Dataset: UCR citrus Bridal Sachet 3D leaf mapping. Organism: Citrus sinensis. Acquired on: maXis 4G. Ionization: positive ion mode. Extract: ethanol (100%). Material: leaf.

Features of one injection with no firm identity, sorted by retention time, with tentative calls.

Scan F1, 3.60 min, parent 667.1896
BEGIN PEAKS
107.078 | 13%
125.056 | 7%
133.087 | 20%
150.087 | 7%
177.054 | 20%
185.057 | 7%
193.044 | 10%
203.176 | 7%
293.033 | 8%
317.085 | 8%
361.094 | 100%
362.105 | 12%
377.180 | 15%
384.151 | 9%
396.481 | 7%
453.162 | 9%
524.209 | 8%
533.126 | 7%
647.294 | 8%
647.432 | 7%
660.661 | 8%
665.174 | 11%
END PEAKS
The ion is C30H35O17+. A better scan would help confirm this. Confidence 0.91.
Peak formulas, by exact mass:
  133.087: C6H13O3+
  177.054: C10H9O3+
  185.057: C12H9O2+
  293.033: C6H13O13+
  317.085: C13H17O9+
  453.162: C18H29O13+
  533.126: C25H25O13+ (loss of C5H10O4)

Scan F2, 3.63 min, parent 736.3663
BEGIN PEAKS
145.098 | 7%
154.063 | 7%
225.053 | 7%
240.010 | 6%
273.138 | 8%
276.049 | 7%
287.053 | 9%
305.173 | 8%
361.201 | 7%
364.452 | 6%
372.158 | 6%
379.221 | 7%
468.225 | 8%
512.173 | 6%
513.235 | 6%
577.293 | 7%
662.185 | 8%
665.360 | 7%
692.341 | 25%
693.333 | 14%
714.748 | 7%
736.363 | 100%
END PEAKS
Likely formula C35H51N7O9 ([M+Na]+, ion C35H51N7NaO9+). Likely class: Carboxylic acids and derivatives. Another ion of the same compound would help confirm this. Confidence 0.91.

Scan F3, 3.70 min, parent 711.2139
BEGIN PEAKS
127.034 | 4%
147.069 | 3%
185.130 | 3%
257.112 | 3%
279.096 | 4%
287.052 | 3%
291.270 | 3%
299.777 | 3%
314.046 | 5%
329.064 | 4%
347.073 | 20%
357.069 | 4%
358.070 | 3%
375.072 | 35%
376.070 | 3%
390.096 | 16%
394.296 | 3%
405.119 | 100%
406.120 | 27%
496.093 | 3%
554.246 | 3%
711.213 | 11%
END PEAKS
Likely formula C32H38O18 ([M+H]+, ion C32H39O18+). Confidence 0.82.
Peak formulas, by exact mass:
  329.064: C17H13O7+
  347.073: C17H15O8+
  711.213: C32H39O18+ precursor

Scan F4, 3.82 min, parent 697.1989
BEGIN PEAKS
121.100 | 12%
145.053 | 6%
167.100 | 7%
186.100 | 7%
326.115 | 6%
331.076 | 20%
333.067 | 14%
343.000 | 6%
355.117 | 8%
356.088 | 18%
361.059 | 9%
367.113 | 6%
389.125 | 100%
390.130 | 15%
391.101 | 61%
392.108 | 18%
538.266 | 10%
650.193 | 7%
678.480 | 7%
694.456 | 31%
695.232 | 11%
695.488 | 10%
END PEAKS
Ion formula probably C31H37O18+. A better scan would help confirm this. Confidence 0.81.
Candidates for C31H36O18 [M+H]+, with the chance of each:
  COc1cc(-c2oc3c(OC)c(O)c(OC)c(OC)c3c(=O)c2OC2OC(COC(=O)CC(C)(O)CC(=O)O)C(O)C(O)C2O)ccc1O (0.10)
  other (0.90)
Peak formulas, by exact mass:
  121.100: C9H13+
  343.000: C5H11O17+
  355.117: C20H19O6+
  361.059: C10H17O14+
  389.125: C13H25O13+
  391.101: C19H19O9+

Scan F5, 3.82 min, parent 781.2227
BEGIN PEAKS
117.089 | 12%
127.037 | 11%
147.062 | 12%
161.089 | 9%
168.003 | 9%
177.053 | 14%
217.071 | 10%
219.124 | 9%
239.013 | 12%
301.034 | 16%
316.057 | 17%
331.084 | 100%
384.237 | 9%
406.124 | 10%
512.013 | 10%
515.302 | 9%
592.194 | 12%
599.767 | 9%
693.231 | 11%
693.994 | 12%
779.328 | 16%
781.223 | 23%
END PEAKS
Ion formula probably C35H41O20+. A better scan would help confirm this. Confidence 0.77.
Peak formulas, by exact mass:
  127.037: C6H7O3+
  177.053: C10H9O3+
  217.071: C9H13O6+
  301.034: C15H9O7+
  331.084: C10H19O12+
  693.231: C33H41O16+ (loss of C2O4)
  781.223: C35H41O20+ precursor

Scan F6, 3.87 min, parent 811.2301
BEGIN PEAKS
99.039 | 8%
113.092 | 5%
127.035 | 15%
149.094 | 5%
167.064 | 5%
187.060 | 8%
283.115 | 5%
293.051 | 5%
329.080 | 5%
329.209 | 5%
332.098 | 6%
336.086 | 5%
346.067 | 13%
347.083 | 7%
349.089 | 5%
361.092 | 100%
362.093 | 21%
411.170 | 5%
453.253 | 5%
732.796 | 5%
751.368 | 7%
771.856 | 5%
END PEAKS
Ion formula probably C36H43O21+. Confidence 0.59.
Peak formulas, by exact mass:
  149.094: C10H13O+
  187.060: C8H11O5+
  283.115: C14H19O6+
  293.051: C10H13O10+
  329.080: C21H13O4+
  329.209: C21H29O3+
  349.089: C17H17O8+
  361.092: C18H17O8+
  411.170: C31H23O+

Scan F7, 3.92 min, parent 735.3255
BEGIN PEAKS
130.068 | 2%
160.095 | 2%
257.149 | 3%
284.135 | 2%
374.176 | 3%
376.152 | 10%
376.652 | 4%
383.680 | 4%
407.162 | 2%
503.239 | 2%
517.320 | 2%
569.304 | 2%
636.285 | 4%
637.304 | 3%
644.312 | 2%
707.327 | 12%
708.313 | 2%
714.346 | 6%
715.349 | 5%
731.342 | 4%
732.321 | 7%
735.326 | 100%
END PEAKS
[M+Na]+ of C37H44N8O7; a weak lead is Citrusin II, CC1NC(=O)C2CCCN2C(=O)CNC(=O)CNC(=O)C(Cc2c[nH]c3ccccc23)NC(=O)C(Cc2ccccc2)NC(=O)C2CCCN2C1=O or something close to it. A better scan would help confirm this. Confidence 0.51.
Peak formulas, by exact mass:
  707.327: C36H44N8NaO6+ (loss of CO)
  708.313: C36H43N7NaO7+ (loss of HCN)
  735.326: C37H44N8NaO7+ precursor

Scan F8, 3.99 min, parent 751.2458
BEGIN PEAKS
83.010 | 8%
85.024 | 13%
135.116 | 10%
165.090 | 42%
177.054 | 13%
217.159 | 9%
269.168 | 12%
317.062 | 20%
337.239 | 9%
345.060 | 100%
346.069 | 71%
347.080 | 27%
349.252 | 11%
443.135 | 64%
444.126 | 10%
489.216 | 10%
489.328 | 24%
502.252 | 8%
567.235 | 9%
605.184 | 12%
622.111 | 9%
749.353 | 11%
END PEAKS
Ion formula probably C33H44NaO18+. A better scan would help confirm this. Confidence 0.79.
Peak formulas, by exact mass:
  83.010: C2H4NaO2+
  135.116: C10H15+
  165.090: C10H13O2+
  177.054: C10H9O3+
  217.159: C15H21O+
  337.239: C20H33O4+
  489.216: C19H37O14+
  567.235: C26H40NaO12+ (loss of C7H4O6)

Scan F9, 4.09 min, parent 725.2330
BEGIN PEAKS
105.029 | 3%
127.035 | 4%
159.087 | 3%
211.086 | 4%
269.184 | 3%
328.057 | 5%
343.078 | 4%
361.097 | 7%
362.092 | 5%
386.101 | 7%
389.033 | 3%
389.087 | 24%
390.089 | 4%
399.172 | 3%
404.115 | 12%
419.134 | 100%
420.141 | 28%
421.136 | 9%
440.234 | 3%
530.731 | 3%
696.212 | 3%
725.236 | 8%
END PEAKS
[M+H]+ of C33H40O18; a weak lead is Natsudaidain 3-(4-O-3-hydroxy-3-methylglutaroylglucoside), COc1ccc(-c2oc3c(OC)c(OC)c(OC)c(OC)c3c(=O)c2OC2OC(CO)C(OC(=O)CC(C)(O)CC(=O)O)C(O)C2O)cc1OC or something close to it. Likely class: Flavonoids. Confidence 0.52.
Candidates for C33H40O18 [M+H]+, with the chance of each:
  Natsudaidain 3-(4-O-3-hydroxy-3-methylglutaroylglucoside), COc1ccc(-c2oc3c(OC)c(OC)c(OC)c(OC)c3c(=O)c2OC2OC(CO)C(OC(=O)CC(C)(O)CC(=O)O)C(O)C2O)cc1OC (0.43)
  COc1ccc(-c2oc3c(OC)c(OC)c(OC)c(OC)c3c(=O)c2OC2OC(COC(=O)CC(C)(O)CC(=O)O)C(O)C(O)C2O)cc1OC (0.36)
  other (0.21)
Peak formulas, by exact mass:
  389.087: C19H17O9+
  419.134: C21H23O9+

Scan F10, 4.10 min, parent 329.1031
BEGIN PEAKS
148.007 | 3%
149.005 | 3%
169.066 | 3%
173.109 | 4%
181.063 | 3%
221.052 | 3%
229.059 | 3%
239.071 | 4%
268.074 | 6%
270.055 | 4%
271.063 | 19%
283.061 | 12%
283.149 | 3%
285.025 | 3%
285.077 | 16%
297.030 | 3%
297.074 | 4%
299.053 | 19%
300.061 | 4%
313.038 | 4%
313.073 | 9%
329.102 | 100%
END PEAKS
Ion formula probably C18H17O6+.

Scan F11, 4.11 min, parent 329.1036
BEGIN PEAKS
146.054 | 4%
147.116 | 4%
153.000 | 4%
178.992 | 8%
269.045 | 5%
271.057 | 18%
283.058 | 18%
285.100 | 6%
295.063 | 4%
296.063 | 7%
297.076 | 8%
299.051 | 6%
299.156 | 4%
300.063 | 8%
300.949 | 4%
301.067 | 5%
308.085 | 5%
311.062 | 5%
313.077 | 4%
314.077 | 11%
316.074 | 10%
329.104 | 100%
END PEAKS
Likely formula C18H16O6 ([M+H]+, ion C18H17O6+). Confidence 0.86.
Candidates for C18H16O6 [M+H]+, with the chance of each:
  Zapotinin, COc1cccc(OC)c1-c1cc(=O)c2c(O)c(OC)ccc2o1 (0.07)
  4'-Hydroxy-5,6,7-trimethoxyflavone, COc1cc2oc(-c3ccc(O)cc3)cc(=O)c2c(OC)c1OC (0.03)
  other (0.90)
Peak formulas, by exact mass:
  269.045: C15H9O5+ (loss of C3H8O)
  271.057: C15H11O5+ (loss of C3H6O)
  283.058: C16H11O5+ (loss of C2H6O)
  297.076: C17H13O5+ (loss of CH4O)
  299.051: C16H11O6+ (loss of C2H6)
  301.067: C16H13O6+ (loss of C2H4)
  329.104: C18H17O6+ precursor

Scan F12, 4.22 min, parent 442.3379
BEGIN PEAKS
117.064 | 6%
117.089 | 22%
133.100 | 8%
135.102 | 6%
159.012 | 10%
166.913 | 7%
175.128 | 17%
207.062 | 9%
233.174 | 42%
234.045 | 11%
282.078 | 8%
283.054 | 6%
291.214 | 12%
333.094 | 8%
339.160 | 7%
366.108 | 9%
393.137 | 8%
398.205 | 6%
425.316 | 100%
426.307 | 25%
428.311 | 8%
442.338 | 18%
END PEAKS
Ion formula probably C21H48NO8+. Another ion of the same compound would help confirm this.

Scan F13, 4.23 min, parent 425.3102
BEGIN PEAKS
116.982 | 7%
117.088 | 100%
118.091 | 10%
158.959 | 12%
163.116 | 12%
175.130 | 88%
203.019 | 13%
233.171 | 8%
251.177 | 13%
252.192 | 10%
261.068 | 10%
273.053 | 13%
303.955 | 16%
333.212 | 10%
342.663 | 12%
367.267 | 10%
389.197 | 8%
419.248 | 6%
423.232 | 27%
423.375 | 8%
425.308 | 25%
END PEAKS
Ion formula probably C21H45O8+. Much of the strong signal is not assigned to this ion.

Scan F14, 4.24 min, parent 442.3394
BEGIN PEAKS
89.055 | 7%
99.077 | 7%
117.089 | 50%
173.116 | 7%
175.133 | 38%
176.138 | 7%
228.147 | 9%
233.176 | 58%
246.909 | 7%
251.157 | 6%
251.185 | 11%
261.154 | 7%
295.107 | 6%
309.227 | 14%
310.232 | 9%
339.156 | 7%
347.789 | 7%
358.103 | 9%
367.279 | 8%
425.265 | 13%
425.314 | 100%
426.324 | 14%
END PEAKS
Ion formula probably C21H48NO8+. Another ion of the same compound would help confirm this.

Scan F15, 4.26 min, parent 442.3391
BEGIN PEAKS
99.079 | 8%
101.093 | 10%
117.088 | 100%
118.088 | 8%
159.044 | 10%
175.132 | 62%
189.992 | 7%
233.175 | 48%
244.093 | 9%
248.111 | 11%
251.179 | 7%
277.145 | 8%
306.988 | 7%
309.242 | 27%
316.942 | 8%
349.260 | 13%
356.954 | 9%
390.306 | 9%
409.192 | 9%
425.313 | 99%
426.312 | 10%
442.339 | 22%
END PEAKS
Ion formula probably C21H48NO8+. Another ion of the same compound would help confirm this. Confidence 0.76.
Peak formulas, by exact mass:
  99.079: C6H11O+
  175.132: C9H19O3+
  233.175: C12H25O4+
  309.242: C19H33O3+ (loss of C2H15NO5)
  349.260: C18H37O6+ (loss of C3H11NO2)
  425.313: C21H45O8+ (loss of NH3)
  442.339: C21H48NO8+ precursor
